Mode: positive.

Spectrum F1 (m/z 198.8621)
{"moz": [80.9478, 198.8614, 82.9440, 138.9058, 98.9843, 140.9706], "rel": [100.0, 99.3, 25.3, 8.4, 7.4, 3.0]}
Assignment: Reads as inorganic or metal-containing ion. Confidence 0.80. RT = 104 s

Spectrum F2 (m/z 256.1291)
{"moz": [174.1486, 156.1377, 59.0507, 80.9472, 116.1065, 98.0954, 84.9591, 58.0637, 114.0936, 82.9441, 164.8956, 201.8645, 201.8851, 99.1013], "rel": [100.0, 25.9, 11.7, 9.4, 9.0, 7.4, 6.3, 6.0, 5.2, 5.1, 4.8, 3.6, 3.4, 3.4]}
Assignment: No confident formula. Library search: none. RT = 139 s

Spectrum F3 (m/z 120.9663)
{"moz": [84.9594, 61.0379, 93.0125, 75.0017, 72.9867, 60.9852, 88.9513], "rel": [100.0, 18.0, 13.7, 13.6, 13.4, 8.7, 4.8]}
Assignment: Reads as inorganic or metal-containing ion. Confidence 0.80. RT = 139 s

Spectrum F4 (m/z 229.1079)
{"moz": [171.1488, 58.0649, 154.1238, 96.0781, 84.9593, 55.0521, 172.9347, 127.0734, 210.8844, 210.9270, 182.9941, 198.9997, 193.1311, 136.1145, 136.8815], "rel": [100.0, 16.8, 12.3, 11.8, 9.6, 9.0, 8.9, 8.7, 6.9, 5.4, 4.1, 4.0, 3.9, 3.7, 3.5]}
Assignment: No confident formula. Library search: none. RT = 152 s

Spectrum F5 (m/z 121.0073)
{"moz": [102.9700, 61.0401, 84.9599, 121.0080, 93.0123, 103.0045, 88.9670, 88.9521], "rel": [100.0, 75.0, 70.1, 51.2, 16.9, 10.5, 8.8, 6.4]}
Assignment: Reads as inorganic or metal-containing ion. Confidence 0.80. RT = 171 s

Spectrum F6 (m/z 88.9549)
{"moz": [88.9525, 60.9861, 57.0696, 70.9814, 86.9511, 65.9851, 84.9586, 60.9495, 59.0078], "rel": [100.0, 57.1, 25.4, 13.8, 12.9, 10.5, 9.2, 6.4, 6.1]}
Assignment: Reads as inorganic or metal-containing ion. Confidence 0.80. RT = 183 s

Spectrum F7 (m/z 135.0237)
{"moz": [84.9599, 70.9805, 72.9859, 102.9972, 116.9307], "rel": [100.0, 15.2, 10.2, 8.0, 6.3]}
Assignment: Reads as inorganic or metal-containing ion. Confidence 0.80. RT = 204 s

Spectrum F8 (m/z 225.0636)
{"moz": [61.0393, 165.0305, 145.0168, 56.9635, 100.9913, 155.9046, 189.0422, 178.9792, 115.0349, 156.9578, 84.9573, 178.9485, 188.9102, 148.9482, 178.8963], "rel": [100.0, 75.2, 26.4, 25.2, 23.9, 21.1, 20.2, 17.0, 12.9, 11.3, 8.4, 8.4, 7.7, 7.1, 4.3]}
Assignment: Precursor loses 2 H2O to 189.0422. Ranked ion formulas (unconfirmed): C6H14N2O5P+, score 0.10. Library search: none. RT = 217 s

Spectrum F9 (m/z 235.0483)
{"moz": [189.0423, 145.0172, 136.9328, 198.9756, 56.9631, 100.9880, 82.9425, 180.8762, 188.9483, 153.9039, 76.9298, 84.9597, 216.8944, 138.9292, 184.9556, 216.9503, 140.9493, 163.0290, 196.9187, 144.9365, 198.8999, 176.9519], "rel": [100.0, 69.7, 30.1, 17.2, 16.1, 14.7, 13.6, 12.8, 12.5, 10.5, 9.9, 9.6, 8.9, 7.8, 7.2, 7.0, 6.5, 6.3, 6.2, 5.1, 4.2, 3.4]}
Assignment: Probably not a sample metabolite as such: calcium adduct ion, CaC7H15O6+. Confidence 0.58. RT = 219 s

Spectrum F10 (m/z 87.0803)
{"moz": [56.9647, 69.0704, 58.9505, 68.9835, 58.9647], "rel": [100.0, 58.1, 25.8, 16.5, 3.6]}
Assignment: C5H11O+; most likely C5H10O as [M+H]+. No structure assigned. Much of the strong signal is not assigned to this ion. RT = 227 s

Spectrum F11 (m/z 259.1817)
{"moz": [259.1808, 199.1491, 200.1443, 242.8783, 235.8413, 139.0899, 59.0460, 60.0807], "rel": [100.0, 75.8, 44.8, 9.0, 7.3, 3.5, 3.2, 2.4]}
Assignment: Ranked ion formulas (unconfirmed): C16H23N2O+, score 0.78. Top candidate: [M+H]+ of C16H22N2O. Assuming C16H23N2O+: assigned ions: 200.1443 C14H18N+, 199.1491 C15H19+. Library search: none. RT = 240 s

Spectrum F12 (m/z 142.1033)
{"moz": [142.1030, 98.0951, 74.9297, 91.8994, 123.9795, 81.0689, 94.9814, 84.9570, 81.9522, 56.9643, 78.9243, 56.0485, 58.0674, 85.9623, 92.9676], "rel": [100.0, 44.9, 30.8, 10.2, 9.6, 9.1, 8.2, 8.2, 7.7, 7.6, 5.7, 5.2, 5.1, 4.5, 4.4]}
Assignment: No confident formula. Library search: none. RT = 240 s

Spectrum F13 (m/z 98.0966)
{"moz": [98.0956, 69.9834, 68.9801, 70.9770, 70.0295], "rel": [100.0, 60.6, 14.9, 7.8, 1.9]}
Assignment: Tentative composition C6H12N+. RT = 242 s

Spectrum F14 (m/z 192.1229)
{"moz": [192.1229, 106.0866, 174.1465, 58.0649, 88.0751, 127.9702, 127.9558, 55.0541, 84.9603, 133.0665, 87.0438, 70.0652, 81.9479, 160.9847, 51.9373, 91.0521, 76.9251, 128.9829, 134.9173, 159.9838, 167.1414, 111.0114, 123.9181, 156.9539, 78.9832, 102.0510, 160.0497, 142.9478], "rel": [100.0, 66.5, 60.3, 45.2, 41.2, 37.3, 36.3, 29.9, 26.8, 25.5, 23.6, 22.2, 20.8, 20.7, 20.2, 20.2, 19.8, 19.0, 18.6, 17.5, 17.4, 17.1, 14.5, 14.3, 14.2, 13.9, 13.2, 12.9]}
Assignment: Tentative composition C8H18NO4+. Much of the strong signal is not assigned to this ion. RT = 272 s

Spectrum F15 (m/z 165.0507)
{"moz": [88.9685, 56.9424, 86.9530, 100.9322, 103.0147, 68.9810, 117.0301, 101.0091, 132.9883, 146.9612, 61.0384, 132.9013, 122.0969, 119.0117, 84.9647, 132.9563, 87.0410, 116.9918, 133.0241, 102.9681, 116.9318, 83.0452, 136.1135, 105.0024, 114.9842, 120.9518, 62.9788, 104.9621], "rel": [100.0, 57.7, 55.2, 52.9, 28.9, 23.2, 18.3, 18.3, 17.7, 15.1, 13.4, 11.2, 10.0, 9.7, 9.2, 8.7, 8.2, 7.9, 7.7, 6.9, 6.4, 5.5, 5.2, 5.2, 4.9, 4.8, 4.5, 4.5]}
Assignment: No confident formula. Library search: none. RT = 276 s

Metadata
MS platform: 6545 Q-TOF LC/MS
Study design: Bronchoalveolar lavage fluid from mice with or without induced acute respiratory distress syndrome (ARDS) was profiled by untargeted LC-MS/MS. ARDS mice received sham, LPS, or engineered extracellular vesicles (IL4 or IL10) treatments, compared with healthy controls.
Run type: blank
Title: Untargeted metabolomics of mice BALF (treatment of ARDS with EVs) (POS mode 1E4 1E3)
